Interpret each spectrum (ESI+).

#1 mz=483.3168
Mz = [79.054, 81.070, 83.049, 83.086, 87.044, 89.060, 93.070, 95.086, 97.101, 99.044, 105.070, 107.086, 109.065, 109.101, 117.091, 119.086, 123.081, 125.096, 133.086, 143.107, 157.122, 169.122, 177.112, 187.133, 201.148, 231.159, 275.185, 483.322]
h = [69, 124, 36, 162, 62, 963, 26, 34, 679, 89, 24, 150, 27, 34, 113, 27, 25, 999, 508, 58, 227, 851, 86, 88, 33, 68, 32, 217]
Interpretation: Ion formula probably C23H47O10+. Another ion of the same compound would help confirm this. (p = 0.84). RT = 458 s.
Annotated peaks: 79.054: C6H7+ | 81.070: C6H9+ | 83.086: C6H11+ | 87.044: C4H7O2+ | 89.060: C4H9O2+ | 97.101: C7H13+ | 99.044: C5H7O2+ | 107.086: C8H11+ | 117.091: C6H13O2+ | 125.096: C8H13O+ | 143.107: C8H15O2+ | 157.122: C9H17O2+ | 169.122: C10H17O2+ | 177.112: C8H17O4+ | 187.133: C10H19O3+ | 231.159: C12H23O4+ | 483.322: precursor

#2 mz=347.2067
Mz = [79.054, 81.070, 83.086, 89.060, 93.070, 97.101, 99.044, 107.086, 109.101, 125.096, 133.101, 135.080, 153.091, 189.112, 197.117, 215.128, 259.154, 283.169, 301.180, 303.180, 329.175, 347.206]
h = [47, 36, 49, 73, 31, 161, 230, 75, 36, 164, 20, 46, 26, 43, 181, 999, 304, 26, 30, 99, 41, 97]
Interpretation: [M+H]+ of C17H30O7; a weak lead is 1,4,7,10,13-pentaoxacyclodocosane-14,22-dione, O=C1CCCCCCCC(=O)OCCOCCOCCOCCO1 or something close to it. (p = 0.51). RT = 459 s.
Annotated peaks: 79.054: C6H7+ | 83.086: C6H11+ | 89.060: C4H9O2+ | 97.101: C7H13+ | 99.044: C5H7O2+ | 107.086: C8H11+ | 125.096: C8H13O+ | 135.080: C9H11O+ | 189.112: C9H17O4+ | 197.117: C11H17O3+ | 215.128: C11H19O4+ | 259.154: C13H23O5+ | 303.180: C15H27O6+ | 347.206: precursor
Candidates, with the chance of each: 1,4,7,10,13-pentaoxacyclodocosane-14,22-dione, O=C1CCCCCCCC(=O)OCCOCCOCCOCCO1 as [M+H]+ 0.14 | bis[2-(2-hydroxyethoxy)ethyl] nonanedioate, O=C(CCCCCCCC(=O)OCCOCCO)OCCOCCO as [M+H-H2O]+ 0.06 | other 0.80

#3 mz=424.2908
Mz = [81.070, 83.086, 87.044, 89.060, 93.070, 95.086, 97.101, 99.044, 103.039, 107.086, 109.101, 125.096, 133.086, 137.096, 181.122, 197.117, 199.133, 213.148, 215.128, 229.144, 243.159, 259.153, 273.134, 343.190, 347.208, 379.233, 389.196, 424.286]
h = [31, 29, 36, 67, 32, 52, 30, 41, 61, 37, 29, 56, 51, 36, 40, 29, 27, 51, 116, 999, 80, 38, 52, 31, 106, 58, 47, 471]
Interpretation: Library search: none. Formula candidates: C20H42NO8+ 0.58. If C20H42NO8+: fragment formulas: 379.233 C18H35O8+, 347.208 C17H31O7+, 229.144 C12H21O4+, 215.128 C11H19O4+, 213.148 C12H21O3+, 125.096 C8H13O+, 103.039 C4H7O3+, 99.044 C5H7O2+, 95.086 C7H11+, 89.060 C4H9O2+. RT = 461 s

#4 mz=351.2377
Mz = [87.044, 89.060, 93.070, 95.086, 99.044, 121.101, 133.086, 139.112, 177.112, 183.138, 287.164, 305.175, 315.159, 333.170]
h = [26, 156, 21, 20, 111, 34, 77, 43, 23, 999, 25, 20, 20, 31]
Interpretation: Ion C17H35O7+, likely [M+H]+ of C17H34O7; structure open. (p = 0.83). RT = 462 s.
Annotated peaks: 89.060: C4H9O2+ | 99.044: C5H7O2+ | 139.112: C9H15O+ | 183.138: C11H19O2+

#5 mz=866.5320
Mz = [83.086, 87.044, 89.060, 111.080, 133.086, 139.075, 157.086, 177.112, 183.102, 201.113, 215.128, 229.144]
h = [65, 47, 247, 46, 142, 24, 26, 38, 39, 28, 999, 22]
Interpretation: Ion formula probably C39H80NO19+. (p = 0.69). RT = 463 s.
Annotated peaks: 83.086: C6H11+ | 87.044: C4H7O2+ | 89.060: C4H9O2+ | 111.080: C7H11O+ | 215.128: C11H19O4+
Candidates for C39H76O19 [M+NH4]+, with the chance of each: COC(=O)CCCCCCC(=O)OCCOCCOCCOCCOCCOCCOCCOCCOCCOCCOCCOCCOCCOCCOCCO (in silico) 0.14 | other 0.86

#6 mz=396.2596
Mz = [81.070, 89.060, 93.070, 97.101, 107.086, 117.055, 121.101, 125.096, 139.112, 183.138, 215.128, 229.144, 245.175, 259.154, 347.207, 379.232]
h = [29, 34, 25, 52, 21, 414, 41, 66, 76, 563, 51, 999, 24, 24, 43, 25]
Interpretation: Composition C18H38NO8+; not identified further. Much of the strong signal is not assigned to this ion. RT = 465 s

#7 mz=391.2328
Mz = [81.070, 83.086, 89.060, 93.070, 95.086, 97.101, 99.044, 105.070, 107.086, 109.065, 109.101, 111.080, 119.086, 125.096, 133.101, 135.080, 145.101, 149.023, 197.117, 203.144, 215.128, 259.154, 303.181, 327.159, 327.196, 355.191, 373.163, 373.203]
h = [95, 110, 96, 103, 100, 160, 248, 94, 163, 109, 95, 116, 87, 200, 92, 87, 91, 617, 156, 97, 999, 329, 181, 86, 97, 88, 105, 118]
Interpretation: Ion C19H35O8+, likely [M+H]+ of C19H34O8; structure open. (p = 0.75). RT = 468 s.
Annotated peaks: 81.070: C6H9+ | 83.086: C6H11+ | 89.060: C4H9O2+ | 93.070: C7H9+ | 95.086: C7H11+ | 97.101: C7H13+ | 99.044: C5H7O2+ | 105.070: C8H9+ | 107.086: C8H11+ | 109.065: C7H9O+ | 109.101: C8H13+ | 111.080: C7H11O+ | 119.086: C9H11+ | 125.096: C8H13O+ | 135.080: C9H11O+ | 145.101: C11H13+ | 149.023: C8H5O3+ | 197.117: C11H17O3+ | 203.144: C14H19O+ | 215.128: C11H19O4+ | 259.154: C13H23O5+ | 303.181: C15H27O6+
Candidates for C19H34O8 [M+H]+, with the chance of each: O=C1CCCCCCCC(=O)OCCOCCOCCOCCOCCO1 (in silico) 0.16 | other 0.84

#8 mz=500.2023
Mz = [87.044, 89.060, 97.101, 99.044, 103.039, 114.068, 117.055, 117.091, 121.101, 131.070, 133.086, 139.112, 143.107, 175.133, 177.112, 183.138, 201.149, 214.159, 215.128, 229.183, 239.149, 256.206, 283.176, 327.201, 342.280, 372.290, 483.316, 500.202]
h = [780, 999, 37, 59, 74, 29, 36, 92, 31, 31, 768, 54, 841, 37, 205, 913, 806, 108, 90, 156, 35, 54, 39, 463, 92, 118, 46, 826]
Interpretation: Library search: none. Formula candidates: C25H30N3O8+ 0.11. Small ions: 143.107 C8H15O2+, 139.112 C9H15O+, 117.091 C6H13O2+, 103.039 C4H7O3+, 99.044 C5H7O2+, 89.060 C4H9O2+, 87.044 C4H7O2+. RT = 468 s

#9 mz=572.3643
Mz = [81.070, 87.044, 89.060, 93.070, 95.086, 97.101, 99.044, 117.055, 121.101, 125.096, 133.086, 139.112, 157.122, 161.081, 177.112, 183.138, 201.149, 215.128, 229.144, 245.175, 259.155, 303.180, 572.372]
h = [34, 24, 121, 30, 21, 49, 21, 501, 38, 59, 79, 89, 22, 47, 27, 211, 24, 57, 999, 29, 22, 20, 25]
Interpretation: Ion formula probably C26H54NO12+. (p = 0.58). RT = 474 s.
Annotated peaks: 89.060: C4H9O2+ | 97.101: C7H13+ | 117.055: C5H9O3+ | 125.096: C8H13O+ | 139.112: C9H15O+ | 161.081: C7H13O4+ | 183.138: C11H19O2+ | 215.128: C11H19O4+ | 229.144: C12H21O4+
Candidates for C26H50O12 [M+NH4]+, with the chance of each: O=C(CCCCCCCCC(=O)OCCOCCOCCOCCO)OCCOCCOCCOCCO 0.18 | CCCCCCC(=O)OCCOCCOCCOCCOCCOCCOCCOCCOCC(=O)OC 0.04 | other 0.78

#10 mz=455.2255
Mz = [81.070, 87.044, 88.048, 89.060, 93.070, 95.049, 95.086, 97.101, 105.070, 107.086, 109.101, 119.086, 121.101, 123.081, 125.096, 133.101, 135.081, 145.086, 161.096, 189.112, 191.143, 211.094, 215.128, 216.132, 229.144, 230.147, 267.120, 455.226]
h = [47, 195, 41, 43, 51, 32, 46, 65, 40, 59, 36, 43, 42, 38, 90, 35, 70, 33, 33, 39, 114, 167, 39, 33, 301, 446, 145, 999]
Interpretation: Composition C21H36NaO9+; not identified further. A better scan would help confirm this. (p = 0.92). RT = 474 s.
Annotated peaks: 81.070: C6H9+ | 87.044: C4H7O2+ | 89.060: C4H9O2+ | 93.070: C7H9+ | 95.049: C6H7O+ | 95.086: C7H11+ | 97.101: C7H13+ | 105.070: C8H9+ | 107.086: C8H11+ | 109.101: C8H13+ | 119.086: C9H11+ | 121.101: C9H13+ | 123.081: C8H11O+ | 125.096: C8H13O+ | 135.081: C9H11O+ | 145.086: C7H13O3+ | 161.096: C11H13O+ | 189.112: C9H17O4+ | 191.143: C13H19O+ | 211.094: C9H16NaO4+ | 215.128: C11H19O4+ | 229.144: C12H21O4+ | 267.120: C12H20NaO5+ | 455.226: precursor

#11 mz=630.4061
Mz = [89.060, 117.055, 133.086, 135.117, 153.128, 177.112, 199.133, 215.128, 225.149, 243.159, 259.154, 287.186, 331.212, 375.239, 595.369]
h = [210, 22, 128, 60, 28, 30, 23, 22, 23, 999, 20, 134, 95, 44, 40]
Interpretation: Ion C29H60NO13+, likely [M+NH4]+ of C29H56O13; structure open. (p = 0.87). RT = 474 s.
Annotated peaks: 89.060: C4H9O2+ | 135.117: C10H15+ | 243.159: C13H23O4+ | 287.186: C15H27O5+ | 331.212: C17H31O6+
Candidates for C29H56O13 [M+NH4]+, with the chance of each: O=C(O)CCCCCCCCCC(=O)OCCOCCOCCOCCOCCOCCOCCOCCOCCO (in silico) 0.09 | O=C(CCCCCCCCCC(=O)OCCOCCOCCOCCOCCO)OCCOCCOCCOCCO (in silico) 0.03 | other 0.88

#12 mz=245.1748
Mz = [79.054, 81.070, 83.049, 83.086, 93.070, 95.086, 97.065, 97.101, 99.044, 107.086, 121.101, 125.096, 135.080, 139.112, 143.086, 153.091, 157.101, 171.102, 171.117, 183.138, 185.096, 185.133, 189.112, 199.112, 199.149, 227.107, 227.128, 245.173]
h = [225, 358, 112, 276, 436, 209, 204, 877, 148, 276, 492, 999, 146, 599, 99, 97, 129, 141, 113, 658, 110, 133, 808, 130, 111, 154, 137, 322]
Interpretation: Ion C13H25O4+, likely [M+H]+ of C13H24O4; structure open. (p = 0.78). RT = 479 s.
Annotated peaks: 79.054: C6H7+ | 81.070: C6H9+ | 83.049: C5H7O+ | 83.086: C6H11+ | 93.070: C7H9+ | 95.086: C7H11+ | 97.065: C6H9O+ | 97.101: C7H13+ | 99.044: C5H7O2+ | 107.086: C8H11+ | 121.101: C9H13+ | 125.096: C8H13O+ | 139.112: C9H15O+ | 143.086: C11H11+ | 157.101: C12H13+ | 171.102: C9H15O3+ | 183.138: C11H19O2+ | 189.112: C9H17O4+ | 245.173: precursor

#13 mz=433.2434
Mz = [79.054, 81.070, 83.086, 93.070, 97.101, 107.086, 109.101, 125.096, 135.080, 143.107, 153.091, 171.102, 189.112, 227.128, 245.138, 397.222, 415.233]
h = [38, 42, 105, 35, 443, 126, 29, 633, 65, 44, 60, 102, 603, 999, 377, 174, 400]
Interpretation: Reads as magnesium adduct ion (MgC18H39N3O5S+). (p = 0.54). RT = 480 s

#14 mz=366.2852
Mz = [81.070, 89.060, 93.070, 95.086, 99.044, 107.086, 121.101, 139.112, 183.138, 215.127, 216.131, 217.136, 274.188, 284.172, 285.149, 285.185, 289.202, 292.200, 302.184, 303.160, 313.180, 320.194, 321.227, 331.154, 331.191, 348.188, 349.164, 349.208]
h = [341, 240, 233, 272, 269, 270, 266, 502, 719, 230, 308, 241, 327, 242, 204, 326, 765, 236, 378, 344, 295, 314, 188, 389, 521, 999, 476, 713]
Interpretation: Ion C18H40NO6+, likely [M+NH4]+ of C18H36O6; structure open. RT = 483 s

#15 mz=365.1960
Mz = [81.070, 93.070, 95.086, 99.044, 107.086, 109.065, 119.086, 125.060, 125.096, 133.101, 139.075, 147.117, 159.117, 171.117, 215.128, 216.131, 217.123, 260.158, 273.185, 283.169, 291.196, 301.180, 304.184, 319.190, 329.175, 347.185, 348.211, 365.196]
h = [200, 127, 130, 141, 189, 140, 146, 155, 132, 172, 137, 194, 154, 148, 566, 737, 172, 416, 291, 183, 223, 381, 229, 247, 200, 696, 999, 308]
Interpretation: Ion C20H29O6+, likely [M+H]+ of C20H28O6; structure open. (p = 0.89). RT = 484 s.
Annotated peaks: 81.070: C6H9+ | 93.070: C7H9+ | 95.086: C7H11+ | 99.044: C5H7O2+ | 107.086: C8H11+ | 109.065: C7H9O+ | 119.086: C9H11+ | 125.060: C7H9O2+ | 125.096: C8H13O+ | 139.075: C8H11O2+ | 147.117: C11H15+ | 159.117: C12H15+ | 171.117: C13H15+ | 215.128: C11H19O4+ | 217.123: C14H17O2+ | 273.185: C18H25O2+ | 283.169: C19H23O2+ | 291.196: C18H27O3+ | 301.180: C19H25O3+ | 319.190: C19H27O4+ | 329.175: C20H25O4+ | 347.185: C20H27O5+ | 365.196: precursor

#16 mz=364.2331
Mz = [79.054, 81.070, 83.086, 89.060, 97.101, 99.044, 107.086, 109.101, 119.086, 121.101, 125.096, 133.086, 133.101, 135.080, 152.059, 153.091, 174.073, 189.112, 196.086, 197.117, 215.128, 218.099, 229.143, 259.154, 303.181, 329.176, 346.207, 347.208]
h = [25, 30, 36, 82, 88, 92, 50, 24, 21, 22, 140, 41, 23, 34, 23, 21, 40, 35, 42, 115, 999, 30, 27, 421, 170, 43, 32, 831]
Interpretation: [M+NH4]+ of C17H30O7; a weak lead is 1,4,7,10,13-pentaoxacyclodocosane-14,22-dione, O=C1CCCCCCCC(=O)OCCOCCOCCOCCO1 or something close to it. (p = 0.51). RT = 486 s.
Annotated peaks: 89.060: C4H9O2+ | 97.101: C7H13+ | 99.044: C5H7O2+ | 107.086: C8H11+ | 125.096: C8H13O+ | 197.117: C11H17O3+ | 215.128: C11H19O4+ | 259.154: C13H23O5+ | 303.181: C15H27O6+ | 347.208: C17H31O7+
Candidates for C17H30O7 [M+NH4]+, with the chance of each: 1,4,7,10,13-pentaoxacyclodocosane-14,22-dione, O=C1CCCCCCCC(=O)OCCOCCOCCOCCO1 0.18 | other 0.82

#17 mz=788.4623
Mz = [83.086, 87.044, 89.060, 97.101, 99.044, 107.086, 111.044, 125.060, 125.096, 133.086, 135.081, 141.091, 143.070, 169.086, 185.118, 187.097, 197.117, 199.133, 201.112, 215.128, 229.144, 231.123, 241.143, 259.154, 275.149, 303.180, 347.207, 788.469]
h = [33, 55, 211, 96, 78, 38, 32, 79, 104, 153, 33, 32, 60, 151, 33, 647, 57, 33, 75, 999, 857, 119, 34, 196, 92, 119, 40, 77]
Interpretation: Ion formula probably C34H71NNaO17+. Another ion of the same compound would help confirm this. (p = 0.64). RT = 486 s.
Annotated peaks: 87.044: C4H7O2+ | 89.060: C4H9O2+ | 97.101: C7H13+ | 99.044: C5H7O2+ | 125.060: C7H9O2+ | 125.096: C8H13O+ | 143.070: C7H11O3+ | 169.086: C9H13O3+ | 187.097: C9H15O4+ | 197.117: C11H17O3+ | 201.112: C10H17O4+ | 215.128: C11H19O4+ | 229.144: C12H21O4+ | 231.123: C11H19O5+ | 259.154: C13H23O5+ | 275.149: C13H23O6+ | 303.180: C15H27O6+ | 788.469: precursor

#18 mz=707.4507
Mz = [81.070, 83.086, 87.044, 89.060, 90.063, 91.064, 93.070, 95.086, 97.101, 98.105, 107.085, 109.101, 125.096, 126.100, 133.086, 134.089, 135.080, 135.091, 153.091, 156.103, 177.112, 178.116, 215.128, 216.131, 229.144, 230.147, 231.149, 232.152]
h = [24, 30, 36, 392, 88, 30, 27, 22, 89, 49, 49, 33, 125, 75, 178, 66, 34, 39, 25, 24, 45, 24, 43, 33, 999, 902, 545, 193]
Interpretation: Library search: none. Formula: undetermined. Small ions: 125.096 C8H13O+, 97.101 C7H13+, 89.060 C4H9O2+. RT = 488 s

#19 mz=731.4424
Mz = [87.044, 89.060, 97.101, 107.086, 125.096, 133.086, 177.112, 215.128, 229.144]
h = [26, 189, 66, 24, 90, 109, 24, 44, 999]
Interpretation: Ion formula probably C34H67O16+. (p = 0.79). RT = 490 s.
Annotated peaks: 89.060: C4H9O2+ | 97.101: C7H13+ | 125.096: C8H13O+ | 215.128: C11H19O4+ | 229.144: C12H21O4+

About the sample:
Source given for the study: environmental samples
MS platform: Q Exactive
Preparation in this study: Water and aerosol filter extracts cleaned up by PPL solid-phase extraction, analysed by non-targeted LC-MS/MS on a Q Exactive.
Material: coastal water dissolved organic matter (PPL extract)
Data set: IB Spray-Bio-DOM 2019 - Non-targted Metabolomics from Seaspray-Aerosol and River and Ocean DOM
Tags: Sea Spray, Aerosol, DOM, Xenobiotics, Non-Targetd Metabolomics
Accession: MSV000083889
